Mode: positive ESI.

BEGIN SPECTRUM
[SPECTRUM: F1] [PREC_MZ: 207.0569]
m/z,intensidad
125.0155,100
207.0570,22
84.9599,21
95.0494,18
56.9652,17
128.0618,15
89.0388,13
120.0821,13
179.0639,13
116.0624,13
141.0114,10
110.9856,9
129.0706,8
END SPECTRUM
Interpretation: Candidate ion formulas, none certain: C12H12ClO+ (score 0.85, explains 48%). Assuming C12H12ClO+: assigned ions: 141.0114 C7H6ClO+, 129.0706 C10H9+, 125.0155 C7H6Cl+, 95.0494 C6H7O+, 89.0388 C7H5+. Mass differences fit CO to 179.0639. RT 20.4 min. Energy setting: 53.

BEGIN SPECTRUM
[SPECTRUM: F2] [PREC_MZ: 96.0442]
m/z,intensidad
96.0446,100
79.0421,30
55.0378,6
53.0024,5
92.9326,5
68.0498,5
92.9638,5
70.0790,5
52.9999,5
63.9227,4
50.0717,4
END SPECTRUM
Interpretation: Tentatively Pyridine-N-oxide, [O-][n+]1ccccc1 (C5H5NO, [M+H]+). A better scan would help confirm this. (p = 0.57). RT 20.3 min. Energy setting: 53.
Chance of each structure for C5H5NO [M+H]+: Pyridine-N-oxide, [O-][n+]1ccccc1 (57%); N-cyclopenta-2,4-dien-1-ylidenehydroxylamine, ON=C1C=CC=C1 (19%); none of these (24%)
Peaks: 96.0446 = precursor; 79.0421 = C5H5N+•; 68.0498 = C4H6N+ (CO lost); 53.0024 = C3HO+ (C2H5N lost)

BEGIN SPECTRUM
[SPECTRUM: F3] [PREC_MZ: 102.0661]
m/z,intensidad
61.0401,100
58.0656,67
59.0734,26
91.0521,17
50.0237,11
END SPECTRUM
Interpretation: Ion formula C3H8N3O+; adduct and structure open. The spectrum may be mixed. RT 31.7 min. Energy setting: 53.

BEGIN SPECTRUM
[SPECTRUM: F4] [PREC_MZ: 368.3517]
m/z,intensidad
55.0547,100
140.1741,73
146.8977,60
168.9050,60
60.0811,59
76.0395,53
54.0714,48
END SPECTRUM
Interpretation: Tentative composition C23H46NO2+. Some main peaks are unassigned, so the spectrum may be mixed. RT 31.9 min. Energy setting: 53.

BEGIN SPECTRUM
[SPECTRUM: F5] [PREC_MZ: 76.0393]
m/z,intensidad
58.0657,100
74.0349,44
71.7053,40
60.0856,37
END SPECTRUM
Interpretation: Tentative composition C2H6NO2+. Some main peaks are unassigned, so the spectrum may be mixed. RT 15.8 min. Energy setting: 53.

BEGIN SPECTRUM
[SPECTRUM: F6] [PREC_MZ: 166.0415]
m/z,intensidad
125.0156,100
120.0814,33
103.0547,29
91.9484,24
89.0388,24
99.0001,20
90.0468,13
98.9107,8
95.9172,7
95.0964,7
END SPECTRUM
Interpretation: Ion formula C9H9ClN+; adduct and structure open. Likely class: Benzene and substituted derivatives. A better scan would help confirm this. (p = 0.97) The spectrum may be mixed. RT 19.2 min. Energy setting: 53.
Peaks: 125.0156 = C7H6Cl+ (C2H3N lost); 103.0547 = C8H7+ (CH2ClN lost); 99.0001 = C5H4Cl+ (C4H5N lost); 90.0468 = C7H6+•; 89.0388 = C7H5+ (C2H4ClN lost)

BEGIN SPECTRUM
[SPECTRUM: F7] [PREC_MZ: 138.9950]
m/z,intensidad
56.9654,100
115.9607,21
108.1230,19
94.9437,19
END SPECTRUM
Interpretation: Likely inorganic or metal-containing ion. (p = 0.65) The spectrum may be mixed. RT 20.2 min. Energy setting: 53.

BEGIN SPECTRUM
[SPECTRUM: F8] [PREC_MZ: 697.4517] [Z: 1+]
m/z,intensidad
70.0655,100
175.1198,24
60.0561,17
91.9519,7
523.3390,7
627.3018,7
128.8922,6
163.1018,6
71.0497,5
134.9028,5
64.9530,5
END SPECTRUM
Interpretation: No confident match or formula. RT 16.5 min. Energy setting: 53.

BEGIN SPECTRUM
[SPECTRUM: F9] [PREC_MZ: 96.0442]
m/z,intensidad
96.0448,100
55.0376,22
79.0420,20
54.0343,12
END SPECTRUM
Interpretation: Ion formula C5H6NO+; adduct and structure open. Possibly formed in the source. (p = 0.99) The spectrum may be mixed. RT 27.0 min. Energy setting: 53.
Peaks: 96.0448 = precursor; 79.0420 = C5H5N+•; 54.0343 = C3H4N+ (C2H2O lost)

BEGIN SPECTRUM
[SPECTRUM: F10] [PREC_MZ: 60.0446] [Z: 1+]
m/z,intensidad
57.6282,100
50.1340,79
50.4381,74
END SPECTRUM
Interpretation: Tentative composition C2H6NO+. Possibly formed in the source. Some main peaks are unassigned, so the spectrum may be mixed. RT 29.8 min. Energy setting: 53.

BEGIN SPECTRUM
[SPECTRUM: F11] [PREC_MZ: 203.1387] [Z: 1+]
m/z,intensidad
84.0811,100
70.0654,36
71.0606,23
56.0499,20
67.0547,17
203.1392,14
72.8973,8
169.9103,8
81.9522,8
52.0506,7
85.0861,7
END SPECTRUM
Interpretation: Likely formula C9H18N2O3 ([M+H]+, ion C9H19N2O3+). Likely class: Carboxylic acids and derivatives. (p = 0.88). RT 15.4 min. Energy setting: 53.
Peaks: 203.1392 = precursor; 84.0811 = C5H10N+; 71.0606 = C3H7N2+; 70.0654 = C4H8N+; 67.0547 = C5H7+; 56.0499 = C3H6N+

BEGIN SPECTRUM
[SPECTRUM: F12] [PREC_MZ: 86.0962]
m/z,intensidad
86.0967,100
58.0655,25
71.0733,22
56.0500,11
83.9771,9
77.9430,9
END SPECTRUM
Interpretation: Likely formula C5H11N ([M+H]+, ion C5H12N+). (p = 0.72). RT 20.5 min. Energy setting: 53.
Chance of each structure for C5H11N [M+H]+: N,N-dimethylcyclopropanamine, CN(C)C1CC1 (12%); 2-ethyl-2-methylaziridine, CCC1(C)CN1 (8%); 1-ethyl-2-methylaziridine, CCN1CC1C (7%); none of these (73%)
Peaks: 86.0967 = precursor; 58.0655 = C3H8N+ (C2H4 lost); 56.0500 = C3H6N+ (C2H6 lost)

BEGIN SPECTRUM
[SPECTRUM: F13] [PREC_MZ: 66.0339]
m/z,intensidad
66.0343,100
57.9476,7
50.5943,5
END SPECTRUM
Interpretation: Tentative composition C4H4N+. This ion alone may not settle the call. RT 27.3 min. Energy setting: 53.

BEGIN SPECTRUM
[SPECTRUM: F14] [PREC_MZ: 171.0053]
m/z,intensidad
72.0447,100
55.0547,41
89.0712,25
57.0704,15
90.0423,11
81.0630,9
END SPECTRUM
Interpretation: No annotation. The spectrum may be mixed. RT 20.3 min. Energy setting: 53.

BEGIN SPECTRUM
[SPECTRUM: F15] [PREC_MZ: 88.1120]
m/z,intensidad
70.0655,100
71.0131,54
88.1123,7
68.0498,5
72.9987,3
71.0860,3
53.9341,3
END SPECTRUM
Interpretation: Ion formula C5H14N+; adduct and structure open. The spectrum may be mixed. RT 21.8 min. Energy setting: 53.

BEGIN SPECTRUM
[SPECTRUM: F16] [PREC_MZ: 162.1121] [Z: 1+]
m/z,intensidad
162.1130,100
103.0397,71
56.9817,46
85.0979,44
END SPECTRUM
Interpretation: Ion formula C7H16NO3+; adduct and structure open. RT 19.5 min. Energy setting: 53.

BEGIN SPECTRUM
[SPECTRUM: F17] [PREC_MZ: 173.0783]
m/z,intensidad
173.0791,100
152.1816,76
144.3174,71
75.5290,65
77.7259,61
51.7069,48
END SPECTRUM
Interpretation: Tentative composition C6H14NaO4+. This ion alone may not settle the call. Some main peaks are unassigned, so the spectrum may be mixed. RT 20.9 min. Energy setting: 53.

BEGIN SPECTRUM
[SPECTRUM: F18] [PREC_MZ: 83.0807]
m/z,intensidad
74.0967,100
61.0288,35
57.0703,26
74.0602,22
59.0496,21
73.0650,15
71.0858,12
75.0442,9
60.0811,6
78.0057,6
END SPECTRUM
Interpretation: Not annotated. The spectrum may be mixed. RT 28.2 min. Energy setting: 53.

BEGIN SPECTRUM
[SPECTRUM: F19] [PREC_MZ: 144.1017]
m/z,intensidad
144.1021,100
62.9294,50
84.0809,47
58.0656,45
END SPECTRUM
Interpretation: Ion formula C7H14NO2+; adduct and structure open. (p = 0.98). RT 18.6 min. Energy setting: 53.
Peaks: 144.1021 = precursor; 84.0809 = C5H10N+ (C2H4O2 lost); 58.0656 = C3H8N+ (C4H6O2 lost)

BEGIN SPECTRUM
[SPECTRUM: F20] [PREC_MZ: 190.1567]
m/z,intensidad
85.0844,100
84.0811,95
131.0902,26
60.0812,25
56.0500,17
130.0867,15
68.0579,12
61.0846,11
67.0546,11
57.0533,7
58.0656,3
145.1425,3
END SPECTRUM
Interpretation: Unassigned. The spectrum may be mixed. RT 17.2 min. Energy setting: 53.

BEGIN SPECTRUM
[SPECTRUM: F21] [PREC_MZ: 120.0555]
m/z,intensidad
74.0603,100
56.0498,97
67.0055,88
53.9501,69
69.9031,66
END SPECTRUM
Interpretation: Tentative composition C6H6N3+. Some main peaks are unassigned, so the spectrum may be mixed. RT 26.1 min. Energy setting: 53.

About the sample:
Species: Rattus norvegicus
Mass spectrometer: Thermo Q Exactive Orbitrap
Study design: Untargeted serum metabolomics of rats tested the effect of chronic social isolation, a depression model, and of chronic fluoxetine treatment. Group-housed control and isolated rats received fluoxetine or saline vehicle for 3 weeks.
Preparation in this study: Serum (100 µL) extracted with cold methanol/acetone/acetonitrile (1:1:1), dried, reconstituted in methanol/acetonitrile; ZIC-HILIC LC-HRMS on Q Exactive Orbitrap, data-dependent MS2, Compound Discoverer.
Material: serum
Time: 3 weeks treatment
Health: control (group housed)
Dose: 15 mg/kg/day
Treatment: fluoxetine
Title: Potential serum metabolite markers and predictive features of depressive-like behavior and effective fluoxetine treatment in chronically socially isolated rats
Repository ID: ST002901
